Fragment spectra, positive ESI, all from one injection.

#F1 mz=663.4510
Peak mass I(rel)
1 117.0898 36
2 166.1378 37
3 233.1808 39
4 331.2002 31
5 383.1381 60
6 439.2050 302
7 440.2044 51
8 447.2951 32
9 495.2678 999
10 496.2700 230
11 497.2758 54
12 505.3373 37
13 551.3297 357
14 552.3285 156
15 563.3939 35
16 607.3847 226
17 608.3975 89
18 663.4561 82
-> [M+H]+ of C42H63O4P, probably Tris(2,4-di-tert-butylphenyl)phosphate, CC(C)(C)c1ccc(OP(=O)(Oc2ccc(C(C)(C)C)cc2C(C)(C)C)Oc2ccc(C(C)(C)C)cc2C(C)(C)C)c(C(C)(C)C)c1. Likely class: Organic phosphoric acids and derivatives. It comes off at 11.1 min.
Structure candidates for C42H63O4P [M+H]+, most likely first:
  Tris(2,4-di-tert-butylphenyl)phosphate, CC(C)(C)c1ccc(OP(=O)(Oc2ccc(C(C)(C)C)cc2C(C)(C)C)Oc2ccc(C(C)(C)C)cc2C(C)(C)C)c(C(C)(C)C)c1, p=0.82
  something else, p=0.18
Peaks:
  663.4561 C42H64O4P+ precursor
  551.3297 C34H48O4P+
  495.2678 C30H40O4P+
  439.2050 C26H32O4P+

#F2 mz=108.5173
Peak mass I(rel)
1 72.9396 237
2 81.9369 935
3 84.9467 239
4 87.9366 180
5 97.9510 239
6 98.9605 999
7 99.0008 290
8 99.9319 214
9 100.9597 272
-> Reads as inorganic or metal-containing ion. It comes off at 12.2 min.

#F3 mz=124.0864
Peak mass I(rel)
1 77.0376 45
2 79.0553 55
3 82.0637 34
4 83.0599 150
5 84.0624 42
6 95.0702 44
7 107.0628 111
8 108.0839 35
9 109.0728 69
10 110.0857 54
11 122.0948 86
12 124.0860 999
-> Ion formula C6H10N3+; adduct and structure open. It comes off at 12.2 min.

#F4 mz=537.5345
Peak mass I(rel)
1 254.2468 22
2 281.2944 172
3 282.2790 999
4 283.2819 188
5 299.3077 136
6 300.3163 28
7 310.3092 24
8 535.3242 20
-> [M+H]+ of C34H68N2O2; a weak lead is N-[2-(hexadecanoylamino)ethyl]hexadecanamide, CCCCCCCCCCCCCCCC(=O)NCCNC(=O)CCCCCCCCCCCCCCC or something close to it. It comes off at 11.3 min.
Structure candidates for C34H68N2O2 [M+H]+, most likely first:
  N-[2-(hexadecanoylamino)ethyl]hexadecanamide, CCCCCCCCCCCCCCCC(=O)NCCNC(=O)CCCCCCCCCCCCCCC, p=0.67
  something else, p=0.33
Peaks:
  282.2790 C18H36NO+
  281.2944 C18H37N2+

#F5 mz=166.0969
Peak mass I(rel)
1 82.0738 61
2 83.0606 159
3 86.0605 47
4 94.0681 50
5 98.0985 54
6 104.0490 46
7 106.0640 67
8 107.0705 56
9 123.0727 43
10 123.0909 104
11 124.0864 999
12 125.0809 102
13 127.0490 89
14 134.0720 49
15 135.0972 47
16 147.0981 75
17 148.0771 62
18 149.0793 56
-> Likely formula C8H11N3O ([M+H]+, ion C8H12N3O+). This scan alone may not settle the call. It comes off at 12.1 min.
Structure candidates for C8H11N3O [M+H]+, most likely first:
  N-(4,6-dimethylpyrimidin-2-yl)acetamide, CC(=O)Nc1nc(C)cc(C)n1, p=0.12
  something else, p=0.88
Peaks:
  134.0720 C7H8N3+ (loss of CH4O)
  124.0864 C6H10N3+ (loss of C2H2O)
  123.0909 C7H11N2+ (loss of HNCO)
  104.0490 C7H6N+ (loss of CH6N2O)
  86.0605 C4H8NO+ (loss of C4H4N2)
  83.0606 C4H7N2+ (loss of C4H5NO)

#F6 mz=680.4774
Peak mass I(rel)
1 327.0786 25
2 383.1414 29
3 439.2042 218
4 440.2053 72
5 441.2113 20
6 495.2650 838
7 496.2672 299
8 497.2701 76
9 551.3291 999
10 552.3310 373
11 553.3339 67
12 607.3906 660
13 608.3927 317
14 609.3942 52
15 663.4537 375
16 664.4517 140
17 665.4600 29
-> [M+NH4]+ of C42H63O4P, probably Tris(2,4-di-tert-butylphenyl)phosphate, CC(C)(C)c1ccc(OP(=O)(Oc2ccc(C(C)(C)C)cc2C(C)(C)C)Oc2ccc(C(C)(C)C)cc2C(C)(C)C)c(C(C)(C)C)c1. Likely class: Organic phosphoric acids and derivatives. It comes off at 11.1 min.
Structure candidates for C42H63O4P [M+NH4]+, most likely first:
  Tris(2,4-di-tert-butylphenyl)phosphate, CC(C)(C)c1ccc(OP(=O)(Oc2ccc(C(C)(C)C)cc2C(C)(C)C)Oc2ccc(C(C)(C)C)cc2C(C)(C)C)c(C(C)(C)C)c1, p=0.84
  something else, p=0.16
Peaks:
  664.4517 C41H63NO4P+ (loss of CH4)
  663.4537 C42H64O4P+ (loss of NH3)
  607.3906 C38H56O4P+ (loss of C4H11N)
  551.3291 C34H48O4P+
  495.2650 C30H40O4P+
  439.2042 C26H32O4P+

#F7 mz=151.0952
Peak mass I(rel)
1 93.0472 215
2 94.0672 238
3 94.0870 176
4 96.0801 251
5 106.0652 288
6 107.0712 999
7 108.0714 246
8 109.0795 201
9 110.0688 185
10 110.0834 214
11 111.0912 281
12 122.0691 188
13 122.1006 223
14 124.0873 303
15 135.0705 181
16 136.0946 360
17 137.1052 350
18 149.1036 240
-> Fragments with one fitting formula: 96.0801 C6H10N+. No formula scored well. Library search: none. It comes off at 12.2 min.

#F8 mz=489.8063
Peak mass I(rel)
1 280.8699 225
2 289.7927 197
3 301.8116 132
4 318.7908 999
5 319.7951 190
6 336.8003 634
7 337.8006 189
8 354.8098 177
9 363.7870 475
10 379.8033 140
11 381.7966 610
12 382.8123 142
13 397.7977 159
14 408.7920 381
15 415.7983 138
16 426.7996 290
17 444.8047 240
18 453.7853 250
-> Reads as inorganic or metal-containing ion. It comes off at 12.1 min.

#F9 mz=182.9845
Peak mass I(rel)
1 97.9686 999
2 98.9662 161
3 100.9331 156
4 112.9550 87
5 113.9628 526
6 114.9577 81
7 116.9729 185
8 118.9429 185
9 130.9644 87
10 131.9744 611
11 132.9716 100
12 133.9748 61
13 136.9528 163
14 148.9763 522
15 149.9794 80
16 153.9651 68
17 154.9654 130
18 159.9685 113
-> Reads as inorganic or metal-containing ion. It comes off at 12.4 min.

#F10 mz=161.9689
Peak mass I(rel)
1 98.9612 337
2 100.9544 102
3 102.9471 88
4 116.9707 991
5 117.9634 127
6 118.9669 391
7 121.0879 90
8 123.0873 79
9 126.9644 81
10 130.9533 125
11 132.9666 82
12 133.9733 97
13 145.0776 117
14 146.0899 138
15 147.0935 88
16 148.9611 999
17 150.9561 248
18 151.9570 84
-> Reads as inorganic or metal-containing ion. It comes off at 12.2 min.

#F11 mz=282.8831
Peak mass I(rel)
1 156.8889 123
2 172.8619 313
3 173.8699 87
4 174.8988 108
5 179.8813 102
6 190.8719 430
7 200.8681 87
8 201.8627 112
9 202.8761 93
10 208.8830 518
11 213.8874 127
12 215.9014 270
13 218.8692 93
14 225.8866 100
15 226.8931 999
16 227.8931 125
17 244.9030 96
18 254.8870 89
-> Reads as inorganic or metal-containing ion. It comes off at 12.4 min.

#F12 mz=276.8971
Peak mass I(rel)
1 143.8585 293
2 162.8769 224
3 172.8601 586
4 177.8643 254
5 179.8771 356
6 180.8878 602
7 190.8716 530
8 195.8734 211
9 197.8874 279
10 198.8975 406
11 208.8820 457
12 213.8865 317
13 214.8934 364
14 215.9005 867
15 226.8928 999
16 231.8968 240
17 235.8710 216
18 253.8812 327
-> Reads as inorganic or metal-containing ion. It comes off at 12.4 min.

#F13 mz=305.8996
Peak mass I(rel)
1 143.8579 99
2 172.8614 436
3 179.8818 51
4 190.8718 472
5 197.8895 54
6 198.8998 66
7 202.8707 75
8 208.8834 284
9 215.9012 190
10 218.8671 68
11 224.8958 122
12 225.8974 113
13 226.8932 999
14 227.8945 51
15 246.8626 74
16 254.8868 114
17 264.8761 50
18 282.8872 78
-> Reads as inorganic or metal-containing ion. It comes off at 12.4 min.

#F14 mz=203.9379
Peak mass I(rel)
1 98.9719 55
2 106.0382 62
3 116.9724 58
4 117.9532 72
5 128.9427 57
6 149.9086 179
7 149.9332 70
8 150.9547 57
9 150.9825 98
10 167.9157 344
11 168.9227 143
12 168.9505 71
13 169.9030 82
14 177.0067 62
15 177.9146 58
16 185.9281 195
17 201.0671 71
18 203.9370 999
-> Reads as inorganic or metal-containing ion. It comes off at 12.5 min.

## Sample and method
Source: Homo sapiens
MS platform: maXis
Run details: clinical group: healthy; method: positive ESI, C18 RP-UPLC, maXis Impact, 5 uL injection; extract: methanol-water (4:1); material: breast milk
